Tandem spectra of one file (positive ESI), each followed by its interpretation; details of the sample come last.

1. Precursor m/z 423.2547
  134.985|10 (C3H4O4P+)
  152.996|44 (C3H6O5P+)
  154.000|1
  162.980|33 (C4H4O5P+)
  163.985|1
  171.006|1
  180.991|100 (C4H6O6P+)
  181.995|5
  182.995|1
  199.001|16
  237.053|5 (C8H14O6P+)
  255.065|1
  311.127|2
Assignment: [M+H]+ of C20H39O7P; best candidate, uncertain: dibutyl 2-dibutoxyphosphorylbutanedioate, CCCCOC(=O)CC(C(=O)OCCCC)P(=O)(OCCCC)OCCCC. A better scan would help confirm this. Retention time: 446 s.
Ranked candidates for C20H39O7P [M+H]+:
- dibutyl 2-dibutoxyphosphorylbutanedioate, CCCCOC(=O)CC(C(=O)OCCCC)P(=O)(OCCCC)OCCCC 0.52
- none of these 0.48

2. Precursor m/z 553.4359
  85.083|6
  85.104|15
  89.062|51 (C4H9O2+)
  90.062|8
  99.117|8 (C7H15+)
  127.150|7 (C9H19+)
  133.087|100 (C6H13O3+)
  134.090|6
  177.113|42 (C8H17O4+)
  180.996|6
  183.215|11
  221.139|8 (C10H21O5+)
  296.197|6
  327.200|6 (C14H31O8+)
  340.220|31
  340.721|10
  341.724|6
  371.235|9
  441.162|5
  551.354|10
Assignment: Ion C29H61O9+, likely [M+H]+ of C29H60O9; structure open. Class: Organooxygen compounds. A better scan would help confirm this. Retention time: 447 s.
Ranked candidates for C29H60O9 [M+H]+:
- CCCCCCCCCCCCCOCCOCCOCCOCCOCCOCCOCCOCCO 0.19
- none of these 0.81

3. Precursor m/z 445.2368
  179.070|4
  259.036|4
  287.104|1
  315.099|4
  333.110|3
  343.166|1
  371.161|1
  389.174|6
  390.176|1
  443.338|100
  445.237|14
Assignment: Ion formula probably C20H39NaO7P+. A better scan would help confirm this. Much of the strong signal is not assigned to this ion. Retention time: 448 s.

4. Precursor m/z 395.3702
  81.070|20 (C6H9+)
  95.088|27
  105.071|18 (C8H9+)
  107.087|14 (C8H11+)
  109.102|11 (C8H13+)
  119.085|17 (C9H11+)
  123.119|13 (C9H15+)
  131.082|10
  133.100|44 (C10H13+)
  143.084|11 (C11H11+)
  145.103|100 (C11H13+)
  147.118|43 (C11H15+)
  148.120|9
  149.135|12
  157.102|17 (C12H13+)
  159.119|66 (C12H15+)
  173.135|18 (C13H17+)
  185.131|11 (C14H17+)
  187.149|12 (C14H19+)
  201.166|10 (C15H21+)
  213.165|11 (C16H21+)
  395.369|61 (C29H47+ (precursor))
Assignment: Ion formula probably C29H47+. Class: Steroids and steroid derivatives. Retention time: 464 s.
Ranked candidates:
- Ikshusterol, CCC(CCC(C)C1CCC2C3C(O)C=C4CC(O)CCC4(C)C3CCC12C)C(C)C as [M+H-2H2O]+ 0.19
- Stigmast-4-ene-3,6-diol, CCC(CCC(C)C1CCC2C3CC(O)C4=CC(O)CCC4(C)C3CCC12C)C(C)C as [M+H-2H2O]+ 0.04
- CCC(CCC(C)C1CCC2C3C=CC4=CC=CCC4(C)C3CCC12C)C(C)C as [M+H]+ 0.04
- none of these 0.73

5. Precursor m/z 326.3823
  163.154|2
  184.221|2
  186.222|14 (C12H28N+)
  187.228|3
  215.026|2
  326.381|100 (C22H48N+ (precursor))
Assignment: [M]+ of C22H48N; probably Didecyl-dimethylammonium, CCCCCCCCCC[N+](C)(C)CCCCCCCCCC or a near isomer. Class: Organonitrogen compounds. A better scan would help confirm this. Retention time: 465 s.
Ranked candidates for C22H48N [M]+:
- Didecyl-dimethylammonium, CCCCCCCCCC[N+](C)(C)CCCCCCCCCC 0.43
- none of these 0.57

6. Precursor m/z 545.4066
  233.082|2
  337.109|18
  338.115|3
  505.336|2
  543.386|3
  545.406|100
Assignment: Ion formula probably C28H58NaO8+. Another ion of the same compound would help confirm this. Retention time: 473 s.

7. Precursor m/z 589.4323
  185.130|1
  411.365|100
  412.368|27
  413.370|4
  429.377|5 (C29H49O2+)
  558.023|2
  589.434|72 (C30H62NaO9+ (precursor))
Assignment: Ion formula probably C30H62NaO9+. Another ion of the same compound would help confirm this. Retention time: 476 s.

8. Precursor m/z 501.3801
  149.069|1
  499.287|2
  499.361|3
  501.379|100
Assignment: Ion formula probably C26H54NaO7+. Another ion of the same compound would help confirm this. Retention time: 478 s.

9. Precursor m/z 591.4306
  133.087|4
  337.105|3
  411.365|100 (C29H47O+)
  412.368|36
  413.374|5
  414.375|2
  429.375|3
  589.343|5
  589.432|68
  591.437|3
Assignment: Ion C35H59O7+, likely [M+H]+ of C35H58O7; structure open. A better scan would help confirm this. Retention time: 478 s.
Ranked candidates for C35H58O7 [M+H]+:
- CCC(CCC(C)C1CCC2C3C(=O)C=C4CC(OC5OC(CO)C(O)C(O)C5O)CCC4(C)C3CCC12C)C(C)C 0.38
- none of these 0.62

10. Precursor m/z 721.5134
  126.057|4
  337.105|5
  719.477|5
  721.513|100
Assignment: Ion formula probably C36H74NaO12+. Another ion of the same compound would help confirm this. Retention time: 478 s.

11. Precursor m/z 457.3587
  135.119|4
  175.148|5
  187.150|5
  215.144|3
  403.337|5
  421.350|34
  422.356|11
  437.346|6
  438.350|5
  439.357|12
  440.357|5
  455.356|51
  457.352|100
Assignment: Ion formula probably C30H47O3+. What was isolated is the M+2 isotope of that ion. Retention time: 481 s.

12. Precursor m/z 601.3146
  177.029|2 (C4H11NaO4P+)
  179.069|11
  180.072|1
  197.080|2
  213.030|2
  215.045|1
  241.024|1
  259.035|14
  260.040|2
  315.099|37
  316.102|5
  317.102|1
  371.127|2 (C15H25NaO7P+)
  397.104|1
  427.189|1
  443.184|4 (C19H33NaO8P+)
  445.198|2
  471.178|11 (C20H33NaO9P+)
  472.181|2
  489.192|2 (C20H35NaO10P+)
  499.246|10
  500.253|2
  501.261|5
  527.241|15 (C24H41NaO9P+ loss of C4H10O)
  528.245|5
  545.252|16 (C24H43NaO10P+ loss of C4H8)
  546.256|5
  601.315|100 (C28H51NaO10P+ (precursor))
Assignment: Ion C28H51NaO10P+, likely [M+Na]+ of C28H51O10P; structure open. A better scan would help confirm this. Retention time: 492 s.

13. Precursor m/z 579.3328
  134.985|2
  145.006|3
  152.996|8 (C3H6O5P+)
  162.980|7 (C4H4O5P+)
  180.991|49 (C4H6O6P+)
  181.993|2
  191.012|3
  199.001|9 (C4H8O7P+)
  207.008|2
  216.992|8 (C7H6O6P+)
  219.005|9 (C7H8O6P+)
  235.002|34
  236.005|3
  237.053|9
  244.986|18 (C8H6O7P+)
  245.989|2
  262.996|100
  264.000|9
  281.007|4
  291.064|4
  293.119|3
  319.058|14
  320.063|3
  337.071|2
  375.123|6
  393.134|5 (C16H26O9P+)
  449.196|7 (C20H34O9P+)
  450.201|3
Assignment: Ion C28H52O10P+, likely [M+H]+ of C28H51O10P; structure open. A better scan would help confirm this. Retention time: 492 s.
Ranked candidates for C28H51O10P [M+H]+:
- CCCCOC(=O)CC(C(=O)OCCCC)P(=O)(OCCCC)C(CC(=O)OCCCC)C(=O)OCCCC (in silico) 0.13
- none of these 0.87

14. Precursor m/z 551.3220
  337.108|5
  338.105|3
  449.254|12 (C29H34FO3+)
  450.259|5
  451.271|6 (C31H35N2O+)
  477.248|10 (C30H34FO4+ loss of C3H10N2)
  478.257|5
  495.264|5 (C29H36FN2O4+ loss of C4H8)
  549.306|9
  549.350|4
  551.322|100
Assignment: Ion formula probably C33H44FN2O4+. A better scan would help confirm this. Retention time: 504 s.
Ranked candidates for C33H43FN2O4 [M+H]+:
- Cc1nc2c(cc(C3CCC(C)(C)CC3)n2C)c(-c2cc(F)c3c(c2C)CCCO3)c1C(OC(C)(C)C)C(=O)O 0.27
- none of these 0.73

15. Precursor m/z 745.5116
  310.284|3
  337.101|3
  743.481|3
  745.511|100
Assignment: Ion formula probably C38H74NaO12+. Another ion of the same compound would help confirm this. Retention time: 504 s.

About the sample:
Species: Homo sapiens
Instrument: maXis
Preparation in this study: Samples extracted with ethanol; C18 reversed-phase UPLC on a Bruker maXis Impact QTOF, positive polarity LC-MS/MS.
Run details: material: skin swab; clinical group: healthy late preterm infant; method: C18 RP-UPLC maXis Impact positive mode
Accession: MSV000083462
